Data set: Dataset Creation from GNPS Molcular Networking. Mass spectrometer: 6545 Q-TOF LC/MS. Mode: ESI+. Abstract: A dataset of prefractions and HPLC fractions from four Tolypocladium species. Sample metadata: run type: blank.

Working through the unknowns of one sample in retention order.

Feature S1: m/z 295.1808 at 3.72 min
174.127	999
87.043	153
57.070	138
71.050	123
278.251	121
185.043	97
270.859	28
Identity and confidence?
Best ion formula, uncertain: C19H23N2O+.
Structure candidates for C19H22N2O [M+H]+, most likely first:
N-(1-benzylpiperidin-4-yl)benzamide, O=C(NC1CCN(Cc2ccccc2)CC1)c1ccccc1: 0.16
N-[2-(4-pyrrolidin-1-ylphenyl)ethyl]benzamide, O=C(NCCc1ccc(N2CCCC2)cc1)c1ccccc1: 0.04
not listed: 0.80
Peaks:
57.070 C4H9+
71.050 C4H7O+
174.127 C12H16N+

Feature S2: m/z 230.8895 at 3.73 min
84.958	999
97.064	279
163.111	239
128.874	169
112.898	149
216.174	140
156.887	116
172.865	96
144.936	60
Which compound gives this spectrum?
Likely inorganic or metal-containing ion.

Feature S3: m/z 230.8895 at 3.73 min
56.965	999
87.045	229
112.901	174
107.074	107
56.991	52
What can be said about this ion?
Best ion formula, uncertain: C4HBrNaO5+. Some main peaks are unassigned, so the spectrum may be mixed.

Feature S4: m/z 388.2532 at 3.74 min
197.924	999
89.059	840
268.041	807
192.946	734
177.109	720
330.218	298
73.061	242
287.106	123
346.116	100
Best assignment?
Best ion formula, uncertain: C16H38NO9+. Some main peaks are unassigned, so the spectrum may be mixed.

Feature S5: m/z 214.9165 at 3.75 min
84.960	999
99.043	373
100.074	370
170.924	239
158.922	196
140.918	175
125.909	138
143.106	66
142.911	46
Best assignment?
Likely inorganic or metal-containing ion.

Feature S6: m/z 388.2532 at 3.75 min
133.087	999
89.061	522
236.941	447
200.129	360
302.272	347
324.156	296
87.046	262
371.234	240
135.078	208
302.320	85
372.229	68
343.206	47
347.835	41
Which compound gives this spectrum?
Composition C16H38NO9+; not identified further. A better scan would help confirm this.

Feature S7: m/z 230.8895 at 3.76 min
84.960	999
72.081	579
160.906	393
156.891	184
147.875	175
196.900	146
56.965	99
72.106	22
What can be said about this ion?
Likely inorganic or metal-containing ion.

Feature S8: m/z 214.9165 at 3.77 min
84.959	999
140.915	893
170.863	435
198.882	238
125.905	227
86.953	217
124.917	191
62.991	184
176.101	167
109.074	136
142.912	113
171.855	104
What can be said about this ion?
Likely inorganic or metal-containing ion.

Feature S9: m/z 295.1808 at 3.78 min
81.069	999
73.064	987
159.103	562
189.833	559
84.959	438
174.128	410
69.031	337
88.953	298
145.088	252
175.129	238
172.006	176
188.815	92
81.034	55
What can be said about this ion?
Ion C19H23N2O+, likely [M+H]+ of C19H22N2O; structure open. A better scan would help confirm this.
Peaks:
73.064 C4H9O+
81.034 C5H5O+
81.069 C6H9+
145.088 C10H11N+•
174.128 C12H16N+

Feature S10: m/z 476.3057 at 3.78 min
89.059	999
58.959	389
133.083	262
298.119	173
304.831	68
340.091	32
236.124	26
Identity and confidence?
Likely decaethylene glycol, OCCOCCOCCOCCOCCOCCOCCOCCOCCOCCO (C20H42O11, [M+NH4]+).
Structure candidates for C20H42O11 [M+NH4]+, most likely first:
decaethylene glycol, OCCOCCOCCOCCOCCOCCOCCOCCOCCOCCO: 0.83
not listed: 0.17
Peaks:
89.059 C4H9O2+

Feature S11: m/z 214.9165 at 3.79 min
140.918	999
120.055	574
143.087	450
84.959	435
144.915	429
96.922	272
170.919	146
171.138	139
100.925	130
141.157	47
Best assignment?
Likely inorganic or metal-containing ion.

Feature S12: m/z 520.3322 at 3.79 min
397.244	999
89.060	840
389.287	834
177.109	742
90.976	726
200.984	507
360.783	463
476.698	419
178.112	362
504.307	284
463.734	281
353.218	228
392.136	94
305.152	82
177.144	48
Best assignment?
Best ion formula, uncertain: C22H50NO12+. A better scan would help confirm this. Some main peaks are unassigned, so the spectrum may be mixed.

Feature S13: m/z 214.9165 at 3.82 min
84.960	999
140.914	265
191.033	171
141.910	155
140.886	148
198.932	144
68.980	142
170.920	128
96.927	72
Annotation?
Likely inorganic or metal-containing ion.

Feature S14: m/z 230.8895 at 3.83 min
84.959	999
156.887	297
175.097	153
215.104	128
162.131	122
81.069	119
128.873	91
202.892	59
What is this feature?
Likely inorganic or metal-containing ion.

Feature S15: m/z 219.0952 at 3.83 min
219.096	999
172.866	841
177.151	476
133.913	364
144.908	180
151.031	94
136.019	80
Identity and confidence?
Best ion formula, uncertain: C12H15N2S+. A better scan would help confirm this. Some main peaks are unassigned, so the spectrum may be mixed.

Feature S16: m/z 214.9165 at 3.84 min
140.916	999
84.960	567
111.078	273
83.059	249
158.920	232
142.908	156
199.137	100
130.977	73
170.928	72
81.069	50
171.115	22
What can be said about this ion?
Likely inorganic or metal-containing ion.
